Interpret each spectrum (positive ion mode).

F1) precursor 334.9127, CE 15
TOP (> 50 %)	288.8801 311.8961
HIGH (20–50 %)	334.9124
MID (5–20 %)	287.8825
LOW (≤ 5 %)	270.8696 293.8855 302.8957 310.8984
Reads as inorganic or metal-containing ion.

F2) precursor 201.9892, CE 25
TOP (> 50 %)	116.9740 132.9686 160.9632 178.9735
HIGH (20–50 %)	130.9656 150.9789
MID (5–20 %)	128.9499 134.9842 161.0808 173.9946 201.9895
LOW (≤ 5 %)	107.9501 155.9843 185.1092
Reads as inorganic or metal-containing ion.

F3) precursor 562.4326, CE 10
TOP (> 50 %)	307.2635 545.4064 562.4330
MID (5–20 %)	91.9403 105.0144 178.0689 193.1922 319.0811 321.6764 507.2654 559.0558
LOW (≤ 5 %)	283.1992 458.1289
Tentative composition C30H60NO8+. A better scan would help confirm this.
Annotated peaks: m/z 307.2635 C20H35O2+; m/z 545.4064 C30H57O8+ (loss of NH3); m/z 562.4330 C30H60NO8+ (precursor)

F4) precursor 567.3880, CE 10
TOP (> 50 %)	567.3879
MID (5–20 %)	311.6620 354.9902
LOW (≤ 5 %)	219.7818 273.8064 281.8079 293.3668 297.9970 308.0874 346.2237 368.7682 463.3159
Tentative composition C30H56NaO8+. Another ion of the same compound would help confirm this.

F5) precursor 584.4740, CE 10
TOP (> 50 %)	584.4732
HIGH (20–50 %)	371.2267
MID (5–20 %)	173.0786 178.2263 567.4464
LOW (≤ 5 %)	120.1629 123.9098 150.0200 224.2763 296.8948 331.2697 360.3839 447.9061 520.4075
Ion formula C30H66NO9+; adduct and structure open. A better scan would help confirm this.

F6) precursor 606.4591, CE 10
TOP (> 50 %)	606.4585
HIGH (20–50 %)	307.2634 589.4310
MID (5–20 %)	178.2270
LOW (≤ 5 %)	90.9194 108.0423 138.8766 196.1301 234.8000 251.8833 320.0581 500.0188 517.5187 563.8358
Likely formula C32H60O9 ([M+NH4]+, ion C32H64NO9+). A better scan would help confirm this.
Chance of each structure for C32H60O9 [M+NH4]+: 15% CCCCCC=CCC=CCCCCCCCC(=O)OCCOCCOCCOCCOCCOCCOCCO (in silico); 85% other
Annotated peaks: m/z 307.2634 C20H35O2+; m/z 589.4310 C32H61O9+ (loss of NH3); m/z 606.4585 C32H64NO9+ (precursor)

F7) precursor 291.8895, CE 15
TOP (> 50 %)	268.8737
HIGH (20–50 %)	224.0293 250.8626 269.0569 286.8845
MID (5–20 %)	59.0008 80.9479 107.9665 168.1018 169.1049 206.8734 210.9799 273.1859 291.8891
Reads as inorganic or metal-containing ion.

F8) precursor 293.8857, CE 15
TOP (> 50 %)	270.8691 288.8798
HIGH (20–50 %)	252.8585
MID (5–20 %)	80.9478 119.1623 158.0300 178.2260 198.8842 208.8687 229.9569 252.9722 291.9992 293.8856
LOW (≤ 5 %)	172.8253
Reads as inorganic or metal-containing ion.

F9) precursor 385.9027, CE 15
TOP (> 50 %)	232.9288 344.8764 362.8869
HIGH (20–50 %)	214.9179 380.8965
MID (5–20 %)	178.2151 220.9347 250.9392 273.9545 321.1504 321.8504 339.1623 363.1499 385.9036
Reads as inorganic or metal-containing ion.

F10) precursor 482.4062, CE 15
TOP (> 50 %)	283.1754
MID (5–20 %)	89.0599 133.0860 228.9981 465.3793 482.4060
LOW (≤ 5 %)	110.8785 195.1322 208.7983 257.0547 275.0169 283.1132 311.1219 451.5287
Likely formula C25H52O7 ([M+NH4]+, ion C25H56NO7+). Likely class: Organooxygen compounds.
Chance of each structure for C25H52O7 [M+NH4]+: 22% CCCCCCCCCCCCCOCCOCCOCCOCCOCCOCCO; 10% CCCCCCCCCCCC(C)OCCOCCOCCOCCOCCOCCO (in silico); 68% other
Annotated peaks: m/z 283.1754 C12H27O7+; m/z 465.3793 C25H53O7+ (loss of NH3); m/z 482.4060 C25H56NO7+ (precursor)

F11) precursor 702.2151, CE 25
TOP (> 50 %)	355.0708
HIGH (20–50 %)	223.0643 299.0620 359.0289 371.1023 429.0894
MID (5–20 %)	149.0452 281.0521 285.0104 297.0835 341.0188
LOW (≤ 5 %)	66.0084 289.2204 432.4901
Reads as siloxane background ion.

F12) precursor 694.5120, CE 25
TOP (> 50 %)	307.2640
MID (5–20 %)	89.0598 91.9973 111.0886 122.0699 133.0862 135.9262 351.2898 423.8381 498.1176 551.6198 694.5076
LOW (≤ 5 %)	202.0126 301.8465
Likely formula C36H68O11 ([M+NH4]+, ion C36H72NO11+). A better scan would help confirm this.
Chance of each structure for C36H68O11 [M+NH4]+: 18% CCCCCC=CCC=CCCCCCCCC(=O)OCCOCCOCCOCCOCCOCCOCCOCCOCCO (in silico); 82% other
Annotated peaks: m/z 89.0598 C4H9O2+; m/z 133.0862 C6H13O3+; m/z 307.2640 C20H35O2+; m/z 351.2898 C22H39O3+; m/z 694.5076 C36H72NO11+ (precursor)

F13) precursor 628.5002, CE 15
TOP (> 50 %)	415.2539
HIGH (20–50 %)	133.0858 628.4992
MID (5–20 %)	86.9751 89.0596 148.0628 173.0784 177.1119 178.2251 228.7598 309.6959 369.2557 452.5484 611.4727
Tentatively CCCCCCCCCCCCCCOCCOCCOCCOCCOCCOCCOCCOCCOCCO or a related isomer (C32H66O10, [M+NH4]+).
Chance of each structure for C32H66O10 [M+NH4]+: 58% CCCCCCCCCCCCCCOCCOCCOCCOCCOCCOCCOCCOCCOCCO; 42% other
Annotated peaks: m/z 89.0596 C4H9O2+; m/z 133.0858 C6H13O3+; m/z 177.1119 C8H17O4+; m/z 415.2539 C18H39O10+; m/z 611.4727 C32H67O10+ (loss of NH3); m/z 628.4992 C32H70NO10+ (precursor)

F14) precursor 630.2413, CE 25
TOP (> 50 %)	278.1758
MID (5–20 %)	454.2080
Tentative composition C28H40NO15+.
Annotated peaks: m/z 278.1758 C16H24NO3+; m/z 454.2080 C22H32NO9+

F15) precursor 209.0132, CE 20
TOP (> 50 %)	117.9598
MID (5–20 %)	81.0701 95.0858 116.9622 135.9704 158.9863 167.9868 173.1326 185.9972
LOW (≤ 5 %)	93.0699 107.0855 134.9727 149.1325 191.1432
No confident match or formula.

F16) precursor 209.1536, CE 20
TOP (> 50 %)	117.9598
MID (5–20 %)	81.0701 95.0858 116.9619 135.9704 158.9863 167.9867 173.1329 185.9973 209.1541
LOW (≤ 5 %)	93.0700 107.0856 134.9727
Tentative composition C13H21O2+. Some main peaks are unassigned, so the spectrum may be mixed.

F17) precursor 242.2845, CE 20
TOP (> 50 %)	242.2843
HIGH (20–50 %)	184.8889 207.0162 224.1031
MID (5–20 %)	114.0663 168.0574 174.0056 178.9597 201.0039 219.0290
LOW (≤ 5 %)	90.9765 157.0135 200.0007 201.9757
No annotation.

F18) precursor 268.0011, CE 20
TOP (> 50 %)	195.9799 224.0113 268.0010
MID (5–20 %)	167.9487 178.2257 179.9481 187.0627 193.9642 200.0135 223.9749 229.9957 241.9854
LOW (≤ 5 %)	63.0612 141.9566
Neutral losses: CO2 to 224.0113. Tentative formulas, best first: C11H7ClNO5+ (score 0.49, explains 49%).

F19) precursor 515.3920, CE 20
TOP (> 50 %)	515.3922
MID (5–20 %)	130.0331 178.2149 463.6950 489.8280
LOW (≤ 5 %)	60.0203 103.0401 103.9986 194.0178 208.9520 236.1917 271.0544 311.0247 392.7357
Ion formula C27H56NaO7+; adduct and structure open. Another ion of the same compound would help confirm this.

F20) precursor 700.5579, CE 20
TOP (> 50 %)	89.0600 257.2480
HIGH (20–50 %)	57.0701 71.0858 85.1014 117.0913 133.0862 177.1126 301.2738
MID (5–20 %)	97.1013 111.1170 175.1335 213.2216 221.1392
Tentatively CCCCCCCCCCCCCCCCOCCOCCOCCOCCOCCOCCOCCOCCOCCOCCO or a related isomer (C36H74O11, [M+NH4]+). Likely class: Organooxygen compounds.
Annotated peaks: m/z 57.0701 C4H9+; m/z 71.0858 C5H11+; m/z 85.1014 C6H13+; m/z 89.0600 C4H9O2+; m/z 97.1013 C7H13+; m/z 111.1170 C8H15+; m/z 117.0913 C6H13O2+; m/z 133.0862 C6H13O3+; m/z 175.1335 C9H19O3+; m/z 177.1126 C8H17O4+; m/z 213.2216 C14H29O+; m/z 221.1392 C10H21O5+; m/z 257.2480 C16H33O2+; m/z 301.2738 C18H37O3+

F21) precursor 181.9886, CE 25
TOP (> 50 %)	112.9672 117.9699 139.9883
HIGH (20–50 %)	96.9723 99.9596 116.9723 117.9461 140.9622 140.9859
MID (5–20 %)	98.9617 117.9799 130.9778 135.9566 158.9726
Reads as inorganic or metal-containing ion.

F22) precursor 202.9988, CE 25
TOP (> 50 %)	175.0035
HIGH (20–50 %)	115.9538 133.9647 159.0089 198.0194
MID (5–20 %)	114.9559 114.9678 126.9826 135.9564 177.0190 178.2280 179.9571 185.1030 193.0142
Reads as metal adduct ion.

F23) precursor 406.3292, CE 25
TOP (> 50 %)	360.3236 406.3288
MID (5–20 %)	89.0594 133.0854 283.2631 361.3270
Neutral losses: CH2O2 to 360.3236. Fragments with one fitting formula: 89.0594 C4H9O2+. Tentative formulas, best first: C20H44N3O5+ (score 0.14, explains 65%).

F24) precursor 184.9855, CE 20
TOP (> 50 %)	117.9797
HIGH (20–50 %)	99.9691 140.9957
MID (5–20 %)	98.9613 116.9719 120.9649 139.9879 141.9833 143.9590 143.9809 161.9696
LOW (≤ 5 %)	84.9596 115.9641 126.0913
Reads as inorganic or metal-containing ion.

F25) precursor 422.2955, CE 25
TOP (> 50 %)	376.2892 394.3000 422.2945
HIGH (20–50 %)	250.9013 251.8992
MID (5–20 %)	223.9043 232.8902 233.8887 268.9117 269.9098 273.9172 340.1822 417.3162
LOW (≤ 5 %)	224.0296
Neutral losses: CO to 394.3000, CH2O2 to 376.2892.

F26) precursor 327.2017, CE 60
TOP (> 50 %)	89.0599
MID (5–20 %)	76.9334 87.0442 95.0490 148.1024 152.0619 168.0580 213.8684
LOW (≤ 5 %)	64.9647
[M+H]+ of C14H30O8; best candidate, uncertain: heptaethylene glycol, OCCOCCOCCOCCOCCOCCOCCO. Likely class: Organooxygen compounds.
Chance of each structure for C14H30O8 [M+H]+: 64% heptaethylene glycol, OCCOCCOCCOCCOCCOCCOCCO; 4% CCOC(O)COCCOCCOCCOCCOCCO; 3% COCCOCCOC(COCCO)COCCOCCO; 29% other
Annotated peaks: m/z 87.0442 C4H7O2+; m/z 89.0599 C4H9O2+; m/z 95.0490 C6H7O+

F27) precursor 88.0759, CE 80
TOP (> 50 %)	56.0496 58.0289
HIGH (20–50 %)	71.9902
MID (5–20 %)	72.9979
Likely formula C4H9NO ([M+H]+, ion C4H10NO+).
Chance of each structure for C4H9NO [M+H]+: 44% Dimethylacetamide, CC(=O)N(C)C; 4% N-methylpropanamide, CCC(=O)NC; 52% other
Annotated peaks: m/z 56.0496 C3H6N+ (loss of CH4O); m/z 58.0289 C2H4NO+ (loss of C2H6)

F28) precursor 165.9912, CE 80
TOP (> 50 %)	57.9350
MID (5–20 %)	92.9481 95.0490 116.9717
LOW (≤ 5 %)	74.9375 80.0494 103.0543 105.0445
Reads as inorganic or metal-containing ion. A better scan would help confirm this.

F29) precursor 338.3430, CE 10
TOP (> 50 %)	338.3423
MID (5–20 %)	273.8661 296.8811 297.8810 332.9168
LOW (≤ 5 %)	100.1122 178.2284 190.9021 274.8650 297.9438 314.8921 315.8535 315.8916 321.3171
Tentative composition C22H44NO+. A better scan would help confirm this.

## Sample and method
Species named by the depositors: Homo sapiens
Dataset: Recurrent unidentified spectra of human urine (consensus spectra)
